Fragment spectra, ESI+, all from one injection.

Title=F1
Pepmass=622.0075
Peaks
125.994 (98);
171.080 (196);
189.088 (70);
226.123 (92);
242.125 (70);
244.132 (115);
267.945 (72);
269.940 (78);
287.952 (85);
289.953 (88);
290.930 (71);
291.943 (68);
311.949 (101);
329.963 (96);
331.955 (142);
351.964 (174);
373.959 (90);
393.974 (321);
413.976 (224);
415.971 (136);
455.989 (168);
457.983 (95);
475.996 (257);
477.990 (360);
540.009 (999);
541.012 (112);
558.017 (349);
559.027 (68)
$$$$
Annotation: Likely inorganic or metal-containing ion. This scan alone may not settle the call. (p = 0.72). Retention 2.6 min.

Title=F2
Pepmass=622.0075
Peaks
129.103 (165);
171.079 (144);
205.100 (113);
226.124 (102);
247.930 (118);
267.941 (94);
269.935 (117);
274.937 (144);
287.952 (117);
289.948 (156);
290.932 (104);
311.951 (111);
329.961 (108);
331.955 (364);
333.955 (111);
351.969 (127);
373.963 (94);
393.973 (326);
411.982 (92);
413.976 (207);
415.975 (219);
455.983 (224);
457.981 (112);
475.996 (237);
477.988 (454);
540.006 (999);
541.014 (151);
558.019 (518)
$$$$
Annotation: Likely inorganic or metal-containing ion. This scan alone may not settle the call. (p = 0.74). Retention 2.4 min.

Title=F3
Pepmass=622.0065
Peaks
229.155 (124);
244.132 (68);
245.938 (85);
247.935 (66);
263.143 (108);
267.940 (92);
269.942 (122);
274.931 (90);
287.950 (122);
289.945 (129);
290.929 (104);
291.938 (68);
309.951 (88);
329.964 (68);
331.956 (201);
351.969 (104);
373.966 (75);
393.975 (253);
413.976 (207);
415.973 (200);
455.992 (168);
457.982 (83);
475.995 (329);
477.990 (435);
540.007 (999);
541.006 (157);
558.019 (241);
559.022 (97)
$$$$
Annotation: Likely inorganic or metal-containing ion. This scan alone may not settle the call. (p = 0.75). Retention 3.3 min.

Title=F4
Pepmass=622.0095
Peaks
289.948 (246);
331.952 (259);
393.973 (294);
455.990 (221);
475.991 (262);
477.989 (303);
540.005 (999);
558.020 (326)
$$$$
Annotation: Likely inorganic or metal-containing ion. This scan alone may not settle the call. (p = 0.78). Retention 13.2 min.

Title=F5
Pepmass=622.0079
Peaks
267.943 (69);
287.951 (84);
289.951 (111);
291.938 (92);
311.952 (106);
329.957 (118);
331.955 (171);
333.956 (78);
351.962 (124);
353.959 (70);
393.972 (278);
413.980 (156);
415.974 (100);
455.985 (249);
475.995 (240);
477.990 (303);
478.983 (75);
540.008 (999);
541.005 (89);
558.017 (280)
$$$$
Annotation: Likely inorganic or metal-containing ion. This scan alone may not settle the call. (p = 0.73). Retention 1.1 min.

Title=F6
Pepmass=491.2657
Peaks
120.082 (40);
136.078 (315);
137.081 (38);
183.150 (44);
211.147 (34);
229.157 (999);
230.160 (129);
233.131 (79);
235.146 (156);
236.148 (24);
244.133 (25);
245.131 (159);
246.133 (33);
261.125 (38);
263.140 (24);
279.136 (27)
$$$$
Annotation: Tentative composition C23H35N6O6+. The call may need more than this one scan. (p = 0.54). Retention 3.1 min.
Assigned peaks: 235.146 C13H19N2O2+; 229.157 C11H21N2O3+; 183.150 C10H19N2O+; 136.078 C8H10NO+

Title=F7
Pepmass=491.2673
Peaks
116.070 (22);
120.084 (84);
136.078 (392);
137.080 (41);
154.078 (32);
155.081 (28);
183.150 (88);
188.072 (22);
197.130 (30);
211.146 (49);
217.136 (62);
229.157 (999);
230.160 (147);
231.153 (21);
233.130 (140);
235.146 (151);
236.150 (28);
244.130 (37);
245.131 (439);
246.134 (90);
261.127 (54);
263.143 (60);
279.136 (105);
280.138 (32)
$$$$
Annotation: Tentative composition C23H35N6O6+. The call may need more than this one scan. (p = 0.53). Retention 3.0 min.
Assigned peaks: 235.146 C13H19N2O2+; 233.130 C13H17N2O2+; 229.157 C11H21N2O3+; 217.136 C13H17N2O+; 211.146 C11H19N2O2+; 183.150 C10H19N2O+; 136.078 C8H10NO+

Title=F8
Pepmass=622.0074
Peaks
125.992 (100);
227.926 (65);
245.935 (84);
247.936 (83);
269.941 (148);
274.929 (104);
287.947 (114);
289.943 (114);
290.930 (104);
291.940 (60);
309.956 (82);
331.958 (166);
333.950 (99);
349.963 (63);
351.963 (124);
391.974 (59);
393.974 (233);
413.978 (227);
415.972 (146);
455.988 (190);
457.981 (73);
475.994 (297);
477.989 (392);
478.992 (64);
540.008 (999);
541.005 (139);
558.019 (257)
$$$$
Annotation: Likely inorganic or metal-containing ion. This scan alone may not settle the call. (p = 0.72). Retention 4.6 min.

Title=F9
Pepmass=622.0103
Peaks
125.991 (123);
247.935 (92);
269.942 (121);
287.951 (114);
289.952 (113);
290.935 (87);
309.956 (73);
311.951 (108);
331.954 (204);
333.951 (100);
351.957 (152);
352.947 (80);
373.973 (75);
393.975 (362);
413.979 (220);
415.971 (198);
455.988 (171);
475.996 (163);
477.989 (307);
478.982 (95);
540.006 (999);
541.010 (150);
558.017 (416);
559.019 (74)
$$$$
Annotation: Likely inorganic or metal-containing ion. This scan alone may not settle the call. (p = 0.76). Retention 13.3 min.

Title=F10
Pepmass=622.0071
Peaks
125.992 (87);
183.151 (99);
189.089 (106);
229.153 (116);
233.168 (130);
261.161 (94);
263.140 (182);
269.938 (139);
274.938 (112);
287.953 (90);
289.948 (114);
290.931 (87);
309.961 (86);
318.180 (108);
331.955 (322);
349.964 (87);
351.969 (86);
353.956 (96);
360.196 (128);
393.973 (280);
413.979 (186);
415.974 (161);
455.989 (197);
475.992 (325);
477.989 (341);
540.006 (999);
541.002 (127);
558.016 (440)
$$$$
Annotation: Likely inorganic or metal-containing ion. This scan alone may not settle the call. (p = 0.77). Retention 4.0 min.

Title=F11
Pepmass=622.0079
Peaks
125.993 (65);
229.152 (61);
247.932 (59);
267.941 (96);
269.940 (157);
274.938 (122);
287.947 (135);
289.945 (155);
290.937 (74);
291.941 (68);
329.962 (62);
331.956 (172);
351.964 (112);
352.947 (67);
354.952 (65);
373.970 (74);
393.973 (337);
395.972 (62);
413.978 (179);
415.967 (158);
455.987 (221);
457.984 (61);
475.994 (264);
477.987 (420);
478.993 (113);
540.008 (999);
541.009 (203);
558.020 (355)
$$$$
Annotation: Likely inorganic or metal-containing ion. This scan alone may not settle the call. (p = 0.75). Retention 4.5 min.

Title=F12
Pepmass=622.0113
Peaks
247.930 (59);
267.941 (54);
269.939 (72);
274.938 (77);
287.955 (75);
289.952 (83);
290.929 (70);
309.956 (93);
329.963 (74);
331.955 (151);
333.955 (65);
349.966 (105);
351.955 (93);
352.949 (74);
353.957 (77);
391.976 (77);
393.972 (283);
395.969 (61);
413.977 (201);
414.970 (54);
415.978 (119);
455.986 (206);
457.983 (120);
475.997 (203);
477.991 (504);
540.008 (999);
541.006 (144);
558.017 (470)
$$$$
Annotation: Likely inorganic or metal-containing ion. This scan alone may not settle the call. (p = 0.77). Retention 13.1 min.

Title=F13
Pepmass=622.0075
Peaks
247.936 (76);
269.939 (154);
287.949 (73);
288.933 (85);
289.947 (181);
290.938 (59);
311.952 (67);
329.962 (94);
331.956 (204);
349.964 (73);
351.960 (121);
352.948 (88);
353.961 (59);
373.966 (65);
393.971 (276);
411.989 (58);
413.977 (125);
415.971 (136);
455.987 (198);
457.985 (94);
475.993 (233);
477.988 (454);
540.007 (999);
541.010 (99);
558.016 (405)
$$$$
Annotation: Likely inorganic or metal-containing ion. This scan alone may not settle the call. (p = 0.74). Retention 5.2 min.

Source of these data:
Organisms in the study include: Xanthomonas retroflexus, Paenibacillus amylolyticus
MS platform: microTOF LC
Sample: time: 48 h; extract: pooled methanol, butanol and ethyl acetate; medium: 50% tryptic soy agar
Dataset: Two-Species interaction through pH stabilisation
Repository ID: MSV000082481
